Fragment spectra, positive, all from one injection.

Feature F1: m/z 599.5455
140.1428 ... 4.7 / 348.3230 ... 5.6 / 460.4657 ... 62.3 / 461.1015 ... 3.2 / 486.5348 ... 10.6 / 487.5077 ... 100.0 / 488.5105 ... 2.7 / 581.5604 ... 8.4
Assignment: C35H67N8+; most likely C35H66N8 as [M+H]+. No structure assigned. This scan alone may not settle the call. (p = 0.78). RT 11.8 min.
Possible structures for C35H66N8 [M+H]+ (probability): CC(C)(C)CC(C)(C)Nc1nc2nc(n1)N(C1CC(C)(C)NC(C)(C)C1)CCCCCCN2C1CC(C)(C)NC(C)(C)C1 0.20 | Cc1nc(NC2CCCCC2)nc(N(CCCCCCN(C)C2CC(C)(C)NC(C)(C)C2)C2CC(C)(C)NC(C)(C)C2)n1 0.05 | other 0.75
Peak formulas, by exact mass: m/z 140.1428 C9H18N+

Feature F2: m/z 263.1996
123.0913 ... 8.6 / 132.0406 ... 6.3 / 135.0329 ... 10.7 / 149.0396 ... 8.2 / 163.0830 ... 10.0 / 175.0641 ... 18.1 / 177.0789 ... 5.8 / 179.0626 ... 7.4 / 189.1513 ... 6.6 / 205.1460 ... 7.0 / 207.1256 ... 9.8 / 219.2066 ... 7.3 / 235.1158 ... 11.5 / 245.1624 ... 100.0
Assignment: Best ion formula, uncertain: C17H27O2+. This scan alone may not settle the call. Much of the strong signal is not assigned to this ion. RT 11.7 min.

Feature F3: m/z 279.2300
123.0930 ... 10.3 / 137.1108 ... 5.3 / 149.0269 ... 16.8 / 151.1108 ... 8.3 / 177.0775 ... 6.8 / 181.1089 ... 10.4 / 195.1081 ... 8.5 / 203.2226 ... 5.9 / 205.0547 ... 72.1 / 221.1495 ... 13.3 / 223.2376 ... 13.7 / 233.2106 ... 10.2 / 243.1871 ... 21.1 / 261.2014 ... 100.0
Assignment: Composition C18H31O2+; not identified further. This scan alone may not settle the call. Much of the strong signal is not assigned to this ion. RT 12.0 min.

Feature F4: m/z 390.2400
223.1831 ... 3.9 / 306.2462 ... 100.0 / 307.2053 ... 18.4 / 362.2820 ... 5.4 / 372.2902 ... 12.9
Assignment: Ranked ion formulas (unconfirmed): C18H36N3O4S+ (score 0.11, explains 58%). RT 11.6 min.

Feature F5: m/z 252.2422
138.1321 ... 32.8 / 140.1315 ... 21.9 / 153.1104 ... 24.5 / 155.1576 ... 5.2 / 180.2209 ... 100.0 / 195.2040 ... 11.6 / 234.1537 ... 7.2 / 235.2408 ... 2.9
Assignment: Composition C15H30N3+; not identified further. This scan alone may not settle the call. Much of the strong signal is not assigned to this ion. RT 11.7 min.

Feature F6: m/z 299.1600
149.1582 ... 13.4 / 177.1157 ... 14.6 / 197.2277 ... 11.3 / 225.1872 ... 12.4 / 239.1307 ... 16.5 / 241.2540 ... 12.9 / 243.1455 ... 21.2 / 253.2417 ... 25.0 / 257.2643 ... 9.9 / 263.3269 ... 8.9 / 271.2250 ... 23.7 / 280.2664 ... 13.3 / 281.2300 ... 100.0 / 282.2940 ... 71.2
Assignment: Best ion formula, uncertain: C17H24NaO3+. Another ion of the same compound would help confirm this. Much of the strong signal is not assigned to this ion. RT 12.2 min.

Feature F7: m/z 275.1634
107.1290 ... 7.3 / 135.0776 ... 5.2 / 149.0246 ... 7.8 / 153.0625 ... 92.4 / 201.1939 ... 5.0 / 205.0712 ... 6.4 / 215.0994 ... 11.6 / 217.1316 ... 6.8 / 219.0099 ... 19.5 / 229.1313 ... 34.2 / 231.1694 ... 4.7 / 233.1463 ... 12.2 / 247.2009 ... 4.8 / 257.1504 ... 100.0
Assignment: Composition C17H23O3+; not identified further. This scan alone may not settle the call. Much of the strong signal is not assigned to this ion. RT 12.0 min.

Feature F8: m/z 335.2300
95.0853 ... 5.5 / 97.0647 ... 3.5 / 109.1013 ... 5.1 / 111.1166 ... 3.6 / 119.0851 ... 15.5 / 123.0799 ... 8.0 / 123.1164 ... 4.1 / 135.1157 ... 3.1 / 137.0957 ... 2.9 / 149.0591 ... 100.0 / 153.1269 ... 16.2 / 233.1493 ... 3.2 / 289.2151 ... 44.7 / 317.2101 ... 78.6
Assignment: Low-mass fragments fit 119.0851 C9H11+, 109.1013 C8H13+, 95.0853 C7H11+. RT 12.2 min.

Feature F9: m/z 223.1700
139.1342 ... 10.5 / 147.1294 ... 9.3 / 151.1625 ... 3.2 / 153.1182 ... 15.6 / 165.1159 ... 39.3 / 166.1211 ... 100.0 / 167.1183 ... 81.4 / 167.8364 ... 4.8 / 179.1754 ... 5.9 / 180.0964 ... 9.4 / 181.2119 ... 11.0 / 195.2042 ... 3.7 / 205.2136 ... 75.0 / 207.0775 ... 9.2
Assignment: Best ion formula, uncertain: C14H23O2+. This scan alone may not settle the call. Much of the strong signal is not assigned to this ion. RT 12.3 min.

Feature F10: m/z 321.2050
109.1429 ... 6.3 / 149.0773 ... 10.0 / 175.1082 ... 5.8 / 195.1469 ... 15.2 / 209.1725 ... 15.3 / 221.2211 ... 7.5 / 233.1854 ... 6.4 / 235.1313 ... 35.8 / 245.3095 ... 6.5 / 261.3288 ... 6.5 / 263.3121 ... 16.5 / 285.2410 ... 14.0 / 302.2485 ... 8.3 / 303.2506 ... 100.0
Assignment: Best ion formula, uncertain: C19H29O4+. This scan alone may not settle the call. Much of the strong signal is not assigned to this ion. RT 11.9 min.

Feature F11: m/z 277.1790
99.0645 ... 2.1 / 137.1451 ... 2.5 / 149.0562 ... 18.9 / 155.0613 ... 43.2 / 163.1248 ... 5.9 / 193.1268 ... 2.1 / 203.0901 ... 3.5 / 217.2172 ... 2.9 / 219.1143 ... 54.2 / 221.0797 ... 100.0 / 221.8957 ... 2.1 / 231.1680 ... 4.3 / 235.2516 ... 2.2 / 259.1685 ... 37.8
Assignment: Composition C17H25O3+; not identified further. This scan alone may not settle the call. Much of the strong signal is not assigned to this ion. RT 12.2 min.

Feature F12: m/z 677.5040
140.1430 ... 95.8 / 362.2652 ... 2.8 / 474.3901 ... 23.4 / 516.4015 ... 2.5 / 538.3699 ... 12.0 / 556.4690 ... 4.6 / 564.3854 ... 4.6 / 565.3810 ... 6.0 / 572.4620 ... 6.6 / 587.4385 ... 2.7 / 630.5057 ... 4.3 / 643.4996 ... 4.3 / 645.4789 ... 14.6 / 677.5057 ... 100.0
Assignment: Best ion formula, uncertain: C37H74O8P+. This scan alone may not settle the call. RT 12.1 min.

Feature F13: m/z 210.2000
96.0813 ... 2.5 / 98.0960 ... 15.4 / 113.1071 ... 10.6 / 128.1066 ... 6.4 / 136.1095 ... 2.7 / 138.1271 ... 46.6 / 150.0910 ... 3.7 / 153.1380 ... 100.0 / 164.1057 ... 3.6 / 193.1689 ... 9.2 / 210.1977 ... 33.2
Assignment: No confident match or formula. RT 11.8 min.

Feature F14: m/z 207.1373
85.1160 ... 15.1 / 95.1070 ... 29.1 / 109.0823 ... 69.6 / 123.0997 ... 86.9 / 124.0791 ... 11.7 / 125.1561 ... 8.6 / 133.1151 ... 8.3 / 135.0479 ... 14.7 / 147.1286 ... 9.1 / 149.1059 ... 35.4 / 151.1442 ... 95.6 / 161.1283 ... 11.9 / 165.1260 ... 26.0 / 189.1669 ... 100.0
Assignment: Best ion formula, uncertain: C13H19O2+. This scan alone may not settle the call. Much of the strong signal is not assigned to this ion. RT 11.9 min.

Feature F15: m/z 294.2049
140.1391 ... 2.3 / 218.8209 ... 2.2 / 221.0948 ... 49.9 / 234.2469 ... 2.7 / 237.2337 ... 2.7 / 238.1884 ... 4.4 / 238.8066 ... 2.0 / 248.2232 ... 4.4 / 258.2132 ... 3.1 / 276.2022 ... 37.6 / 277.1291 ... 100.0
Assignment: Best ion formula, uncertain: C17H28NO3+. Much of the strong signal is not assigned to this ion. RT 12.0 min.

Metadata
Organism or sample type: Homo sapiens
Mass spectrometer: LTQ Orbitrap Velos
Treatment: mock infection
Material: primary human airway epithelial cells
Method: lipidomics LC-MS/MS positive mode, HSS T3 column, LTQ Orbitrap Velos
Time: 36 h
Project: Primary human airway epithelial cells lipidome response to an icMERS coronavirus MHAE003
